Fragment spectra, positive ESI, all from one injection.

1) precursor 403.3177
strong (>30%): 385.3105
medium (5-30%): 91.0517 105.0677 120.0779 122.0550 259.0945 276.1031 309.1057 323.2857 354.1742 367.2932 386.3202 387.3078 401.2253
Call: Formula candidates: C26H43O3+ 0.40. Neutral losses: 2 H2O to 367.2932. Retention time: 960 s.

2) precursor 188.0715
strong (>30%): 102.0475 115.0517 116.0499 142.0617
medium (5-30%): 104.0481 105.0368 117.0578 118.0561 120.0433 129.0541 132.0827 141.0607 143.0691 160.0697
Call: The ion is C11H10NO2+. Some main peaks are unassigned, so the spectrum may be mixed. Retention time: 965 s.

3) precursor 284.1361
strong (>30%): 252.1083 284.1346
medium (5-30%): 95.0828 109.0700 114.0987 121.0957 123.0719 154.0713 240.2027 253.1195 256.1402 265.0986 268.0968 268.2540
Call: Neutral losses: CO to 256.1402, CH4O to 252.1083. Retention time: 969 s.

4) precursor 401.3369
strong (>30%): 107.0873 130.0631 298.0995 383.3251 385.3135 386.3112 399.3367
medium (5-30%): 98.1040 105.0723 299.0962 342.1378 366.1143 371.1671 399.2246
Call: Neutral losses: H2O to 383.3251. Retention time: 970 s.

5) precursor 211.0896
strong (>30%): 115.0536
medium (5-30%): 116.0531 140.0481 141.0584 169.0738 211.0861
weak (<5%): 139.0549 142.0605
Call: Formula candidates: C10H15N2OS+ 0.47. Retention time: 971 s.

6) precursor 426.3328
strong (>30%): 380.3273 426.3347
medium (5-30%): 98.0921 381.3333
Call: Tentative composition C28H44NO2+. Retention time: 974 s.
Peak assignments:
- m/z 426.3347 C28H44NO2+ (precursor)
- m/z 380.3273 C27H42N+ (loss of CH2O2)

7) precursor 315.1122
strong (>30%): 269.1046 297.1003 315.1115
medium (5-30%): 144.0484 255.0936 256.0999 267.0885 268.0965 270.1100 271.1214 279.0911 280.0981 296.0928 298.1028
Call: Reads as metal adduct ion. Retention time: 977 s.

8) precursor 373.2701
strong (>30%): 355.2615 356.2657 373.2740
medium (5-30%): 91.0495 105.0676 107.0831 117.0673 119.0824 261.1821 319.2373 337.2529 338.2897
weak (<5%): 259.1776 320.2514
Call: Tentative composition C24H37O3+. A better scan would help confirm this. Retention time: 980 s.
Peak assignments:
- m/z 373.2740 C24H37O3+ (precursor)
- m/z 355.2615 C24H35O2+ (loss of H2O)
- m/z 337.2529 C24H33O+ (loss of 2 H2O)
- m/z 319.2373 C24H31+ (loss of 3 H2O)
- m/z 261.1821 C17H25O2+ (loss of C7H12O)
- m/z 107.0831 C8H11+
- m/z 105.0676 C8H9+

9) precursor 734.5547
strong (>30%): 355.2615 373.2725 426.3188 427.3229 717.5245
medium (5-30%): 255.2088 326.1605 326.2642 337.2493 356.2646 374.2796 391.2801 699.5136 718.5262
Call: Formula candidates: C38H76N3O10+ 0.21. Neutral losses: NH3 to 717.5245. Retention time: 1002 s.

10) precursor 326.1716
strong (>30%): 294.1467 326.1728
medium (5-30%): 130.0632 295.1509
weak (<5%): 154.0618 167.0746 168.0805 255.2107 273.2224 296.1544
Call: Tentatively COC1CCC(C(=O)c2ccc3nc4c(cc3c2)CCCO4)CC1 or a related isomer (C20H23NO3, [M+H]+). Retention time: 1003 s.
Peak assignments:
- m/z 326.1728 C20H24NO3+ (precursor)
- m/z 294.1467 C19H20NO2+ (loss of CH4O)
- m/z 168.0805 C12H10N+ (loss of C8H14O3)
- m/z 130.0632 C9H8N+ (loss of C11H16O3)
Chance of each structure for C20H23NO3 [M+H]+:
- COC1CCC(C(=O)c2ccc3nc4c(cc3c2)CCCO4)CC1 (36%)
- other (64%)

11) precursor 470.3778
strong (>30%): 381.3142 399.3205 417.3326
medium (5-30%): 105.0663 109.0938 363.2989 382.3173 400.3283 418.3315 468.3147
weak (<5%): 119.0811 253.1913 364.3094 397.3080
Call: Tentatively 5beta-Bufol, CC(CCCC(C)(O)CO)C1CCC2C3C(O)CC4CC(O)CCC4(C)C3CC(O)C12C or a related isomer (C27H48O5, [M+NH4]+). Class: Steroids and steroid derivatives. Retention time: 1031 s.
Peak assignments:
- m/z 418.3315 C26H44NO3+ (loss of CH8O2)
- m/z 417.3326 C27H45O3+ (loss of 2 H2O + NH3)
- m/z 399.3205 C27H43O2+ (loss of H9NO3)
- m/z 381.3142 C27H41O+ (loss of H11NO4)
- m/z 253.1913 C19H25+
Chance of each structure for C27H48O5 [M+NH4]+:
- 5b-Cholestane-3a,7a,12a,23R,25-pentol, CC(CC(O)CC(C)(C)O)C1CCC2C3C(O)CC4CC(O)CCC4(C)C3CC(O)C12C (12%)
- 5beta-Bufol, CC(CCCC(C)(O)CO)C1CCC2C3C(O)CC4CC(O)CCC4(C)C3CC(O)C12C (11%)
- 5b-Cholestane-3a,7a,12a,24,25-pentol, CC(CCC(O)C(C)(C)O)C1CCC2C3C(O)CC4CC(O)CCC4(C)C3CC(O)C12C (6%)
- other (71%)

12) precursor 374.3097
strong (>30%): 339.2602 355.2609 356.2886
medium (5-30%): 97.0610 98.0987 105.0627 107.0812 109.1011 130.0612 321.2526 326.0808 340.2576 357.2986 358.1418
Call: No confident match or formula. Retention time: 1032 s.

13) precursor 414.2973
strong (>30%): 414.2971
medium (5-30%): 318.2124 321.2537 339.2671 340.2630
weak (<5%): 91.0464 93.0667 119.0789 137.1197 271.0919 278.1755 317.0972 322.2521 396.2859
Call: Neutral losses: H2O to 396.2859. Retention time: 1040 s.

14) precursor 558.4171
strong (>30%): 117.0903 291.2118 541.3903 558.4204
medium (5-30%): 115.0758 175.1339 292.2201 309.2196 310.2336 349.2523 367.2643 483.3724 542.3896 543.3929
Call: Formula candidates: C34H56NO5+ 0.71. The first would be C34H52O5 as [M+NH4]+. If C34H56NO5+: assigned ions: 541.3903 C34H53O5+, 367.2643 C25H35O2+, 310.2336 C18H32NO3+, 309.2196 C22H29O+, 117.0903 C6H13O2+, 115.0758 C6H11O2+. Neutral losses: NH3 to 541.3903. Retention time: 1046 s.

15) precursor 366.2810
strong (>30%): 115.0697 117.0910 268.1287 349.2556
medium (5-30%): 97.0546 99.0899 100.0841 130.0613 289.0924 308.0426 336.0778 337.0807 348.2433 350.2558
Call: Neutral losses: NH3 to 349.2556. Fragments with one fitting formula: 99.0899 C5H11N2+. Retention time: 1052 s.

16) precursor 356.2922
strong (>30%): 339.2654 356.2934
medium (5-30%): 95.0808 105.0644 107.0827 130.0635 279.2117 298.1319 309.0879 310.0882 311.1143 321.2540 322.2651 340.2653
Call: Tentative composition C24H38NO+. Another ion of the same compound would help confirm this. Retention time: 1060 s.
Peak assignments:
- m/z 356.2934 C24H38NO+ (precursor)
- m/z 340.2653 C23H34NO+ (loss of CH4)
- m/z 339.2654 C24H35O+ (loss of NH3)
- m/z 321.2540 C24H33+ (loss of H2O + NH3)
- m/z 279.2117 C21H27+ (loss of C3H11NO)
- m/z 130.0635 C9H8N+

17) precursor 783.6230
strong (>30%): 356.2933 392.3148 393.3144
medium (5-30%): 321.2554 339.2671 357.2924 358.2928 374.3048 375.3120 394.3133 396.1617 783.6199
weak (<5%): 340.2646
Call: Tentative composition C48H83N2O6+. Retention time: 1061 s.
Peak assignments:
- m/z 783.6199 C48H83N2O6+ (precursor)
- m/z 393.3144 C28H41O+
- m/z 392.3148 C24H42NO3+
- m/z 374.3048 C24H40NO2+
- m/z 357.2924 C23H37N2O+
- m/z 356.2933 C24H38NO+
- m/z 340.2646 C23H34NO+
- m/z 339.2671 C24H35O+

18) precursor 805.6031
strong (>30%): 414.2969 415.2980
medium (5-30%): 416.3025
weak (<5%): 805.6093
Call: C48H82N2NaO6+; most likely C24H41NO3 as [2M+Na]+. No structure assigned. Class: Steroids and steroid derivatives. Another ion of the same compound would help confirm this. Retention time: 1062 s.

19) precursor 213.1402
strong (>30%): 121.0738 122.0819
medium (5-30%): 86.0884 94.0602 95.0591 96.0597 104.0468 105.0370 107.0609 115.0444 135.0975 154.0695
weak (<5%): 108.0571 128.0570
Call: Formula candidates: C14H17N2+ 0.65. The first would be C14H16N2 as [M+H]+. If C14H17N2+: main product ions: 121.0738 C7H9N2+, 107.0609 C6H7N2+, 95.0591 C5H7N2+. Retention time: 1064 s.

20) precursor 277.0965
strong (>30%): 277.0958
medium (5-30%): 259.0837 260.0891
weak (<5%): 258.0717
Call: Formula candidates: C12H13N4O4+ 0.13. Neutral losses: H2O to 259.0837. Retention time: 1073 s.

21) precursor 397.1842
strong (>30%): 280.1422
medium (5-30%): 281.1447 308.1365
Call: Tentatively CC(C)CC(NC(=O)c1cc2c(cn1)[nH]c1ccccc12)C(=O)NC(C)C(=O)O or a related isomer (C21H24N4O4, [M+H]+). Retention time: 1083 s.
Peak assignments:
- m/z 308.1365 C18H18N3O2+ (loss of C3H7NO2)
- m/z 280.1422 C17H18N3O+ (loss of C4H7NO3)
Chance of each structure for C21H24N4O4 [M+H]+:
- CC(C)CC(NC(=O)c1cc2c(cn1)[nH]c1ccccc12)C(=O)NC(C)C(=O)O (18%)
- CCC(C)C(NC(=O)c1cc2c(cn1)[nH]c1ccccc12)C(=O)NC(C)C(=O)O (11%)
- other (71%)

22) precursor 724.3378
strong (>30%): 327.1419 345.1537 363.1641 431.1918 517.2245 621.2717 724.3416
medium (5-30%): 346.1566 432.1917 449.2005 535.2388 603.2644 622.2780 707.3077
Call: Formula candidates: C32H54NO17+ 0.44; C39H50NO12+ 0.12; C45H46N3O6+ 0.11. Neutral losses: NH3 to 707.3077. Retention time: 1088 s.

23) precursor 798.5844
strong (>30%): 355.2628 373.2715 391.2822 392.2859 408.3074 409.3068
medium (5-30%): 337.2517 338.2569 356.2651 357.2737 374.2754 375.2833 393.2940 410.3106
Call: Tentative composition C48H80NO8+. Another ion of the same compound would help confirm this. Retention time: 1097 s.
Peak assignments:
- m/z 409.3068 C28H41O2+
- m/z 408.3074 C24H42NO4+
- m/z 393.2940 C24H41O4+
- m/z 391.2822 C24H39O4+
- m/z 375.2833 C24H39O3+
- m/z 373.2715 C24H37O3+
- m/z 357.2737 C24H37O2+
- m/z 355.2628 C24H35O2+
- m/z 337.2517 C24H33O+

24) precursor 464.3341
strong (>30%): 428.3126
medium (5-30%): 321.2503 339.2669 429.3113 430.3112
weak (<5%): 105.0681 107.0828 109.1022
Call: [M+H]+ of C27H45NO5; probably CC(CCC(=O)NCCC(=O)O)C1CCC2C3CCC4CC(O)CCC4(C)C3CC(O)C12C or a near isomer. Retention time: 1097 s.
Peak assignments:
- m/z 428.3126 C27H42NO3+ (loss of 2 H2O)
- m/z 339.2669 C24H35O+ (loss of C3H11NO4)
- m/z 109.1022 C8H13+
- m/z 105.0681 C8H9+

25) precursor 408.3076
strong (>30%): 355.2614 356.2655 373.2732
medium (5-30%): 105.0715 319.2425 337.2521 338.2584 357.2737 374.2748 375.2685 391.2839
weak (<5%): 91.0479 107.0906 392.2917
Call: C24H42NO4+; most likely C24H38O4 as [M+NH4]+. No structure assigned. Class: Steroids and steroid derivatives. Retention time: 1098 s.
Peak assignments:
- m/z 391.2839 C24H39O4+ (loss of NH3)
- m/z 373.2732 C24H37O3+ (loss of H2O + NH3)
- m/z 355.2614 C24H35O2+ (loss of 2 H2O + NH3)
- m/z 337.2521 C24H33O+ (loss of H9NO3)
- m/z 319.2425 C24H31+ (loss of H11NO4)
Chance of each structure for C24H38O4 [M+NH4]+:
- 3a,7k-chenodeoxy-cholic-acid, CC(CCC(=O)O)C1CCC2C3C(=O)CC4CC(O)CCC4(C)C3CCC12C (30%)
- 12alpha-hydroxy-3-oxo-5beta-cholan-24-oate, CC(CCC(=O)O)C1CCC2C3CCC4CC(=O)CCC4(C)C3CC(O)C12C (17%)
- CC(CCC(=O)O)C1CCC2C3CC(=O)C4CC(O)CCC4(C)C3CCC12C (5%)
- other (48%)

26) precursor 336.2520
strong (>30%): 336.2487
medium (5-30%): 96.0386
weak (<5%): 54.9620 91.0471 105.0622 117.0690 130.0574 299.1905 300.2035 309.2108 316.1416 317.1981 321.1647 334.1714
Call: Unassigned. Retention time: 1112 s.

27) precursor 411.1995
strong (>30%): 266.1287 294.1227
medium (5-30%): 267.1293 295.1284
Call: [M+H]+ of C22H26N4O4; probably CC(C)C(NC(=O)C(NC(=O)c1cc2c(cn1)[nH]c1ccccc12)C(C)C)C(=O)O or a near isomer. Retention time: 1125 s.
Peak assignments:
- m/z 294.1227 C17H16N3O2+ (loss of C5H11NO2)
- m/z 266.1287 C16H16N3O+ (loss of C6H11NO3)
Chance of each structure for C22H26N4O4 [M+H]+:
- CC(C)C(NC(=O)C(NC(=O)c1cc2c(cn1)[nH]c1ccccc12)C(C)C)C(=O)O (74%)
- other (26%)

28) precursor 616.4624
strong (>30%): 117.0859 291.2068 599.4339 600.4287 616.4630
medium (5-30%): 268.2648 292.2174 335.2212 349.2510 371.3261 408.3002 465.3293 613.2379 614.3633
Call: Neutral losses: NH3 to 599.4339. Retention time: 1127 s.

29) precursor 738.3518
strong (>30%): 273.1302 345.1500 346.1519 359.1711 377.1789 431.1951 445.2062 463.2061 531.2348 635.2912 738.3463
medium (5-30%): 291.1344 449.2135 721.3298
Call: Formula candidates: C33H56NO17+ 0.25; C40H52NO12+ 0.11. Retention time: 1133 s.

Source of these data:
Source: Bacteria (unidentified marine isolate)
MS platform: micrOTOF-Q II
Preparation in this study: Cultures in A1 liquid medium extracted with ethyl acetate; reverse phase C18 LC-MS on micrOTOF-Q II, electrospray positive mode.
Medium: A1 liquid medium
Extract: ethyl acetate
Insecticidal activity class: C
Material: bacterial culture extract
Method: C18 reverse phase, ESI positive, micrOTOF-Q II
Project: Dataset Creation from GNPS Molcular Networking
Tags: Marine, Bacteria
